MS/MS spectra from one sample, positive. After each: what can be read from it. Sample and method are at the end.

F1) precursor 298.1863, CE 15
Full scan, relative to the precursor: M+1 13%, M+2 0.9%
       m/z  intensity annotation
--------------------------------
  121.0775        181 C7H9N2+ loss of C6H15N3O3
  148.0872        235 C8H10N3+ loss of C5H14N2O3
  166.0970        660 C8H12N3O+ loss of C5H12N2O2
  178.0968        206 C9H12N3O+ loss of C4H12N2O2
  193.1043        222
  193.1108        999 C11H15NO2+•
  194.0908        145
  229.8931        159
  239.1083        166
  239.1137        368 C10H15N4O3+ loss of C3H9N
Which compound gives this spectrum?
Best ion formula, uncertain: C13H24N5O3+. It comes off at 35 s.
Possible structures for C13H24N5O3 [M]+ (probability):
Diphthamide, C[N+](C)(C)C(CCc1nc(CC(N)C(=O)O)c[nH]1)C(N)=O: 0.44
not listed: 0.56

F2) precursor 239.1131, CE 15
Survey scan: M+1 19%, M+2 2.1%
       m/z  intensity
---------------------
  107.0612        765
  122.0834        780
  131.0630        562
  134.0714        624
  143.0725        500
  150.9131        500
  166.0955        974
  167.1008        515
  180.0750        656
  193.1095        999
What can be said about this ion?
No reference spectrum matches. No formula scored well. Mass differences fit CH2O2 to 193.1095. It comes off at 36 s.

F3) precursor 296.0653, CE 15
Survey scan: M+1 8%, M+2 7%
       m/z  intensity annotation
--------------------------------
  104.1074        999 C5H14NO+ choline
  105.1121        154
  158.9689         91
  169.9875         84
  189.0169         70
  192.0682         86
  194.9192         62
  236.9955         66
  246.9265         82
  259.7651         68
Identity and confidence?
Likely Glycero-3-phosphocholine, C[N+](C)(C)CCOP(=O)([O-])OCC(O)CO (C8H20NO6P, [M+K]+). A better scan would help confirm this. It comes off at 44 s.
Possible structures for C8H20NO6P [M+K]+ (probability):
Glycero-3-phosphocholine, C[N+](C)(C)CCOP(=O)([O-])OCC(O)CO: 0.80
not listed: 0.20

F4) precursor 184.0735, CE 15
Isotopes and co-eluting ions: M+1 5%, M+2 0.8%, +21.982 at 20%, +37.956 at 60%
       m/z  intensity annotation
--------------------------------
  100.1391         33
  124.9998        999 C2H6O4P+ loss of C3H9N
  126.0237         67
  155.1692         57
  166.0620        111 C5H13NO3P+ loss of H2O
  181.9749         82
  184.0708         44
What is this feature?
Best ion formula, uncertain: C5H15NO4P+. It comes off at 44 s.

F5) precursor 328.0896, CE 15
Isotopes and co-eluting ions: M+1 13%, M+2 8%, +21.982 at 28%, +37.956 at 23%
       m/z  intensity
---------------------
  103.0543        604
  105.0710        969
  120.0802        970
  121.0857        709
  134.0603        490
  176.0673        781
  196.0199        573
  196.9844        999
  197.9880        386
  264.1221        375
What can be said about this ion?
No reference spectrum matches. Tentative formulas, best first: C9H19N3O8P+ 0.31. Low-mass fragments fit 121.0857 C5H13O3+, 105.0710 C8H9+, 103.0543 C8H7+. It comes off at 54 s.

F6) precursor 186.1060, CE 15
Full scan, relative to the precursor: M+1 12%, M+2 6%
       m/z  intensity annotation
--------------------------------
  100.0213         42 C4H6NS+ loss of C4H10N2
  100.0245         53
  126.0285         48
  127.0330        999 C5H7N2S+ loss of C3H9N
  128.0331         60
  128.0382         60
  129.0264        110
  139.0324         39
  171.1529         40
  186.1049        180 precursor
Identity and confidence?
Best ion formula, uncertain: C8H16N3S+. This spectrum alone may not be enough to confirm it. It comes off at 61 s.

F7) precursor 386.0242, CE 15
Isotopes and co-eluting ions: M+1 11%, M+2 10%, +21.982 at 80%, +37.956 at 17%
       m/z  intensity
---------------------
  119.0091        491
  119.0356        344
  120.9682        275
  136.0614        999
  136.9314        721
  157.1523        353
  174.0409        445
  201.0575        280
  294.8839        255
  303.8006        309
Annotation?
Best ion formula, uncertain: C10H14KN5O7P+. This ion alone may not settle the call. It comes off at 71 s.

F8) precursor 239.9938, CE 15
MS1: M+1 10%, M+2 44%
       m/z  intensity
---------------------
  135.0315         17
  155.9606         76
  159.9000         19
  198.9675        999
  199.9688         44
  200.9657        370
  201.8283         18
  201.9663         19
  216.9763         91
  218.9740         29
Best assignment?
Reads as inorganic or metal-containing ion. It comes off at 73 s.

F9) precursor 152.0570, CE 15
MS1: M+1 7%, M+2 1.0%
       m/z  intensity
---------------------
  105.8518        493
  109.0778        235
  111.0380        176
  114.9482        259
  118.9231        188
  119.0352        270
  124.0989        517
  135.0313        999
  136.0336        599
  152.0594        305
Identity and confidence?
The ion is C5H6N5O+. A better scan would help confirm this. Much of the strong signal is not assigned to this ion. It comes off at 75 s.

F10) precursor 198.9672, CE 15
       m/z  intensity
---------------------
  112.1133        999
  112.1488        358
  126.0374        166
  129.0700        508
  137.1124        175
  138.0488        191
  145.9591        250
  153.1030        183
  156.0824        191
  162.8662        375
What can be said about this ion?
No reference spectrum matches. No formula scored well. It comes off at 77 s.

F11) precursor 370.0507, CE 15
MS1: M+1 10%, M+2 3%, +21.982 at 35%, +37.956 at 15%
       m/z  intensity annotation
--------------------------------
  119.0356        122
  136.0623        999  C5H6N5+
  137.0650         97
  158.0422         88
  200.0399         23
  204.0371         24
  218.0462         31
  234.9991         31
  241.1518         37
  293.9075         25
Best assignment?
Best ion formula, uncertain: C10H14N5NaO7P+. It comes off at 83 s.

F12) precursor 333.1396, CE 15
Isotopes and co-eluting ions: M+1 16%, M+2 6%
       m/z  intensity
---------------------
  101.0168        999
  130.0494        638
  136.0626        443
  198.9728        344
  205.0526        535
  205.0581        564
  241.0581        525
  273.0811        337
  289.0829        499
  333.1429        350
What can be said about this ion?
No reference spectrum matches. No formula scored well. It comes off at 90 s.

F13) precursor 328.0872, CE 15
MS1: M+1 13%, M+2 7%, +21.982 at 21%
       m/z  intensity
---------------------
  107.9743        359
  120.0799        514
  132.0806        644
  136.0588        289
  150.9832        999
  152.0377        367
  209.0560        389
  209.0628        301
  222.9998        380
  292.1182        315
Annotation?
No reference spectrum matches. No formula scored well. It comes off at 94 s.

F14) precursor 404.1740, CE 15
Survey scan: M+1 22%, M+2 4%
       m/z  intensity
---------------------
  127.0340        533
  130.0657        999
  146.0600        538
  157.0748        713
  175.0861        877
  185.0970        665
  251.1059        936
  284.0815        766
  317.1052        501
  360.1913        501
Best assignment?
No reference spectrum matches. No formula scored well. Low-mass fragments fit 130.0657 C9H8N+. Often a marker: 130.0657 (indole methylene); isomers are possible. It comes off at 109 s.

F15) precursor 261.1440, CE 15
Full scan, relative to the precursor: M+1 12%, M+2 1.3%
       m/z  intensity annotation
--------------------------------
  100.0754         46 C5H10NO+ loss of C6H11NO4
  110.0604         28
  118.0858         19
  138.0548         17
  155.0801         12
  155.1151         11
  155.1198         16
  215.1383        999 C10H19N2O3+ loss of CH2O2
  216.1435        100
  261.1435        443 precursor
Which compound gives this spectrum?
Likely formula C11H20N2O5 ([M+H]+, ion C11H21N2O5+). Likely class: Carboxylic acids and derivatives. It comes off at 110 s.

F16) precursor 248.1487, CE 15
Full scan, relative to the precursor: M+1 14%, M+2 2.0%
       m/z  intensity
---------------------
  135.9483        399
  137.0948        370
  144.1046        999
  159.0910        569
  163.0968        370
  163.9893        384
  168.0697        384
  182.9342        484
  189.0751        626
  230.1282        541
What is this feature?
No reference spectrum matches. No formula scored well. It comes off at 112 s.

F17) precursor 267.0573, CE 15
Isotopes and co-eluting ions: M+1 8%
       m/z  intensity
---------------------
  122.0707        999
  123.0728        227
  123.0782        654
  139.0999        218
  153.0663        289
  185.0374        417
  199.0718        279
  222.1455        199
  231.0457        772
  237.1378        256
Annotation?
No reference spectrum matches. No formula scored well. It comes off at 115 s.

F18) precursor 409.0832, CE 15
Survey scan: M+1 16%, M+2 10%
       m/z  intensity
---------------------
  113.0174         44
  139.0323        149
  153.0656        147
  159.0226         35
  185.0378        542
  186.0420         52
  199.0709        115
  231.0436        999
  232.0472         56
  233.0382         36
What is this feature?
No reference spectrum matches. Tentative formulas, best first: C21H17N2O5S+ 0.19. It comes off at 115 s.

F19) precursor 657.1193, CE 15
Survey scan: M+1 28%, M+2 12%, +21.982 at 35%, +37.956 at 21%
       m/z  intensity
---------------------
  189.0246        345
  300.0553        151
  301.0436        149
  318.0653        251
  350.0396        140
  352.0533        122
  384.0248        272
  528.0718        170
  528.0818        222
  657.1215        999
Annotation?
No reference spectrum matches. No formula scored well. Mass differences fit C5H7NO3 to 528.0818. It comes off at 116 s.

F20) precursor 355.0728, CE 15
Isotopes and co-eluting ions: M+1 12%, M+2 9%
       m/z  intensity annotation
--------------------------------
  112.0873        110 C5H10N3+
  113.0331        242
  114.0684        130
  116.0162        423 C4H6NOS+
  130.0490        404
  131.0451        999 C4H7N2O3+
  131.9955        103
  160.0074        104 C5H6NO3S+ loss of C5H13N3O3S
  177.0329        948 C5H9N2O3S+ loss of C5H10N2O3S
  235.0200        352 C7H11N2O3S2+ loss of C3H8N2O3
Best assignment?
Tentatively Cys-Gly disulfide, NC(CSSCC(N)C(=O)NCC(=O)O)C(=O)NCC(=O)O or a related isomer (C10H18N4O6S2, [M+H]+). It comes off at 120 s.
Possible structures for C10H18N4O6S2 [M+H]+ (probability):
Cys-Gly disulfide, NC(CSSCC(N)C(=O)NCC(=O)O)C(=O)NCC(=O)O: 0.36
not listed: 0.64

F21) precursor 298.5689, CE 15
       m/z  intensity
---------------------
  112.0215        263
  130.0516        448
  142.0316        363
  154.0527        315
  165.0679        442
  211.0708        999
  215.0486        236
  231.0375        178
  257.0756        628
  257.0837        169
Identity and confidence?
Reads as multiply charged ion. This ion alone may not settle the call. It comes off at 123 s.

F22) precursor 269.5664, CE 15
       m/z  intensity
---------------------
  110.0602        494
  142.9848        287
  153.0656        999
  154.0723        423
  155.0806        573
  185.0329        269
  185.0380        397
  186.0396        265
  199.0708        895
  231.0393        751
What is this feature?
Reads as multiply charged ion. This ion alone may not settle the call. It comes off at 123 s.

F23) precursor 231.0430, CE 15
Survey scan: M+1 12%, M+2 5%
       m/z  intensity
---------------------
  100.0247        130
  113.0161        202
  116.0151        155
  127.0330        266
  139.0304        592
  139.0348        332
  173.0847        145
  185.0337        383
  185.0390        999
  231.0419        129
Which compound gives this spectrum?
Best ion formula, uncertain: C8H11N2O4S+. A better scan would help confirm this. It comes off at 124 s.

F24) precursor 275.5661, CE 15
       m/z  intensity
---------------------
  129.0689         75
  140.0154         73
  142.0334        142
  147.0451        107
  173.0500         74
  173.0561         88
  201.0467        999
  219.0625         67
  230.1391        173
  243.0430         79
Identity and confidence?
Reads as multiply charged ion. This ion alone may not settle the call. It comes off at 126 s.

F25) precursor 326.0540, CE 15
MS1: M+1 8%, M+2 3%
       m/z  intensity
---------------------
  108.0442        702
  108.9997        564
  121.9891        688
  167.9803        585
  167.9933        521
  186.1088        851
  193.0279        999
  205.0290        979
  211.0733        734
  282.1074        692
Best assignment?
Reads as multiply charged ion. This ion alone may not settle the call. It comes off at 129 s.

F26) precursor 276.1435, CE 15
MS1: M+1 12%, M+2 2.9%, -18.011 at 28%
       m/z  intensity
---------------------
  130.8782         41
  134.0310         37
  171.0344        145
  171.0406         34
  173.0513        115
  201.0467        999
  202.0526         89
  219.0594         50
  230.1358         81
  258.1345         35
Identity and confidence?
Best ion formula, uncertain: C12H22NO6+. This spectrum alone may not be enough to confirm it. Much of the strong signal is not assigned to this ion. It comes off at 132 s.

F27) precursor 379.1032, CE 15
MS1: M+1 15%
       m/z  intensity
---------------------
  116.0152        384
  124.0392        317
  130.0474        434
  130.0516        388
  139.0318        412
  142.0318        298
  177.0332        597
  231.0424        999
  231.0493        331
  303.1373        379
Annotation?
Reads as multiply charged ion. This ion alone may not settle the call. It comes off at 132 s.

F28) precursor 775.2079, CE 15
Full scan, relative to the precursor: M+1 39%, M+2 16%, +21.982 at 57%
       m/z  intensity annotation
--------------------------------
  130.0499        503 C5H8NO3+
  177.0337        999
  231.0412        910
  238.0676        645
  355.0751        872
  421.0818        698
  475.0878        399
  484.1149        378
  550.1199        584
  758.2073        418 C26H42N6O16S2+•
What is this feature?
Best ion formula, uncertain: C26H43N6O17S2+. It comes off at 137 s.
Possible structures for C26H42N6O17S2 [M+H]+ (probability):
NC(CCC(=O)NC(CSSCC(NC(=O)CCC(NCC(=O)C(O)C(O)C(O)CO)C(=O)O)C(=O)NCC(=O)O)C(=O)NCC(=O)O)C(=O)O (in silico): 0.17
not listed: 0.83

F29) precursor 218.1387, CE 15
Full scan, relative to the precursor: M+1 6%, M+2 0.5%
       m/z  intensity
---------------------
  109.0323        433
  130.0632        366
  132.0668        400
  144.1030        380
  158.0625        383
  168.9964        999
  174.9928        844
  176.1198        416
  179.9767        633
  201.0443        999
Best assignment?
Best ion formula, uncertain: C10H20NO4+. A better scan would help confirm this. Much of the strong signal is not assigned to this ion. It comes off at 143 s.

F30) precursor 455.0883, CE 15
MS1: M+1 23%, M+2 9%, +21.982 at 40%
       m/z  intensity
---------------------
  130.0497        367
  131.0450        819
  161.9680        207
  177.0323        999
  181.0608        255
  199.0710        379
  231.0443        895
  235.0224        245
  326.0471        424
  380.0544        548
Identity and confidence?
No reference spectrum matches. No formula scored well. Mass differences fit C5H7NO3 to 326.0471. Low-mass fragments fit 130.0497 C5H8NO3+. It comes off at 144 s.

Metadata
Acquired on: Waters SYNAPT G2-S
